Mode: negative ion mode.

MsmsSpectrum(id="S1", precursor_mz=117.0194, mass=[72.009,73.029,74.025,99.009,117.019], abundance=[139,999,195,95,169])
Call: Losses from the precursor: CO2 to 73.029. Main product ions: 99.009 C4H3O3-, 73.029 C3H5O2-. Likely Succinic acid, O=C(O)CCC(=O)O (C4H6O4, [M-H]-). Confidence 0.83.
Candidates for C4H6O4 [M-H]-, with the chance of each: Succinic acid, O=C(O)CCC(=O)O 0.83 | something else 0.17

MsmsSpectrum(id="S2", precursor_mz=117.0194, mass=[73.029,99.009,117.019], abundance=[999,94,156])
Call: Losses from the precursor: CO2 to 73.029. Fragment formulas: 99.009 C4H3O3-, 73.029 C3H5O2-. Likely Succinic acid, O=C(O)CCC(=O)O (C4H6O4, [M-H]-). Confidence 0.73.
Candidates for C4H6O4 [M-H]-, with the chance of each: Succinic acid, O=C(O)CCC(=O)O 0.73 | something else 0.27

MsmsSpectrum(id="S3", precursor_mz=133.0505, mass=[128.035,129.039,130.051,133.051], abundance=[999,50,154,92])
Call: Best ion formula, uncertain: C5H9O4-. Some main peaks are unassigned, so the spectrum may be mixed.

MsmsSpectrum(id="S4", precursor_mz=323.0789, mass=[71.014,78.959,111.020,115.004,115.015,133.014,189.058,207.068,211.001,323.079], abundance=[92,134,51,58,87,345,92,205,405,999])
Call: Low-mass fragments fit 115.004 C4H3O4-, 111.020 C4H3N2O2-, 71.014 C3H3O2-. No formula scored well. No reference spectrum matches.

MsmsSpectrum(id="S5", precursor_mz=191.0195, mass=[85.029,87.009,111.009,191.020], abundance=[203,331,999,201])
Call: Assigned ions: 111.009 C5H3O3-, 87.009 C3H3O3-. Tentatively Citric acid, O=C(O)CC(O)(CC(=O)O)C(=O)O or a related isomer (C6H8O7, [M-H]-). Confidence 0.63.
Candidates for C6H8O7 [M-H]-, with the chance of each: Citric acid, O=C(O)CC(O)(CC(=O)O)C(=O)O 0.41 | Glucaro-1,4-lactone, O=C1OC(C(O)C(=O)O)C(O)C1O 0.11 | 4,5-dehydro-glucuronic acid, O=C(O)C1=C(O)C(O)C(O)C(O)O1 0.05 | something else 0.43

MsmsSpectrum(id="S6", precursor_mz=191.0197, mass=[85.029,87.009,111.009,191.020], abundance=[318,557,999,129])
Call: Main product ions: 111.009 C5H3O3-, 87.009 C3H3O3-, 85.029 C4H5O2-. Likely Citric acid, O=C(O)CC(O)(CC(=O)O)C(=O)O (C6H8O7, [M-H]-). Class: Carboxylic acids and derivatives. Confidence 0.88.
Candidates for C6H8O7 [M-H]-, with the chance of each: Citric acid, O=C(O)CC(O)(CC(=O)O)C(=O)O 0.88 | something else 0.12

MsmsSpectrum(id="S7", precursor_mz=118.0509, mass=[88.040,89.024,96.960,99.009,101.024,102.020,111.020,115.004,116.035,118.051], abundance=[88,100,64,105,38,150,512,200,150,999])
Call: Losses from the precursor: CH2O to 88.040. Peaks explained: 102.020 C3H4NO3-, 89.024 C3H5O3-, 88.040 C3H6NO2-. Likely formula C4H9NO3 ([M-H]-, ion C4H8NO3-).

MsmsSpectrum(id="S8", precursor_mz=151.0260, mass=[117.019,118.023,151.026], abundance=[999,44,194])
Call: Best ion formula, uncertain: C5H3N4O2-.

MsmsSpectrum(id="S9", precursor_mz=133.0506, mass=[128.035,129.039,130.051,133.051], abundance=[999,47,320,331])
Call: Best ion formula, uncertain: C5H9O4-. Some main peaks are unassigned, so the spectrum may be mixed.

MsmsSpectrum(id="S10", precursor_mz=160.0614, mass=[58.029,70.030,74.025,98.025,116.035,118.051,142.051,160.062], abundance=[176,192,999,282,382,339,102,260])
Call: Losses from the precursor: H2O to 142.051, C2H2O to 118.051. Main product ions: 118.051 C4H8NO3-, 116.035 C4H6NO3-, 98.025 C4H4NO2-, 74.025 C2H4NO2-. Likely N-acetyl-threonine, CC(=O)NC(C(=O)O)C(C)O (C6H11NO4, [M-H]-). Class: Carboxylic acids and derivatives. Confidence 0.82.
Candidates for C6H11NO4 [M-H]-, with the chance of each: N-acetyl-threonine, CC(=O)NC(C(=O)O)C(C)O 0.82 | something else 0.18

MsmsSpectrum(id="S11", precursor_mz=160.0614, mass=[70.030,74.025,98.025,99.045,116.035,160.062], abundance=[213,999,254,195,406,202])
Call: Main product ions: 116.035 C4H6NO3-, 99.045 C5H7O2-, 98.025 C4H4NO2-, 74.025 C2H4NO2-, 70.030 C3H4NO-. Likely N-acetyl-threonine, CC(=O)NC(C(=O)O)C(C)O (C6H11NO4, [M-H]-). Class: Carboxylic acids and derivatives. Confidence 0.85.
Candidates for C6H11NO4 [M-H]-, with the chance of each: N-acetyl-threonine, CC(=O)NC(C(=O)O)C(C)O 0.85 | something else 0.15

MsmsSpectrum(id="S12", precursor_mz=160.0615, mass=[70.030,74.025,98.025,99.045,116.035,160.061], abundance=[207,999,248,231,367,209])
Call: Main product ions: 116.035 C4H6NO3-, 99.045 C5H7O2-, 98.025 C4H4NO2-, 74.025 C2H4NO2-. Likely N-acetyl-threonine, CC(=O)NC(C(=O)O)C(C)O (C6H11NO4, [M-H]-). Confidence 0.84.
Candidates for C6H11NO4 [M-H]-, with the chance of each: N-acetyl-threonine, CC(=O)NC(C(=O)O)C(C)O 0.84 | something else 0.16

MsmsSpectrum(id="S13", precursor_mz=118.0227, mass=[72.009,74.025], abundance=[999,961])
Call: Best ion formula, uncertain: C4H5O4-. The selected precursor is its M+1 isotope peak.

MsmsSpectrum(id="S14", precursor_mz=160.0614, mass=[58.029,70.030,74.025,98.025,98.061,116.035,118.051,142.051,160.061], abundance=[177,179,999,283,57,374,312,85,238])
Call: Losses from the precursor: C2H2O to 118.051. Fragment formulas: 116.035 C4H6NO3-, 74.025 C2H4NO2-. Likely N-acetyl-threonine, CC(=O)NC(C(=O)O)C(C)O (C6H11NO4, [M-H]-). Class: Carboxylic acids and derivatives. Confidence 0.82.
Candidates for C6H11NO4 [M-H]-, with the chance of each: N-acetyl-threonine, CC(=O)NC(C(=O)O)C(C)O 0.82 | something else 0.18

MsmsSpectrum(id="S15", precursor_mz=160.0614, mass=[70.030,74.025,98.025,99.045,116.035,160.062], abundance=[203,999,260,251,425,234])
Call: Fragment formulas: 116.035 C4H6NO3-, 98.025 C4H4NO2-, 74.025 C2H4NO2-. Likely N-acetyl-threonine, CC(=O)NC(C(=O)O)C(C)O (C6H11NO4, [M-H]-). Class: Carboxylic acids and derivatives. Confidence 0.84.
Candidates for C6H11NO4 [M-H]-, with the chance of each: N-acetyl-threonine, CC(=O)NC(C(=O)O)C(C)O 0.84 | something else 0.16
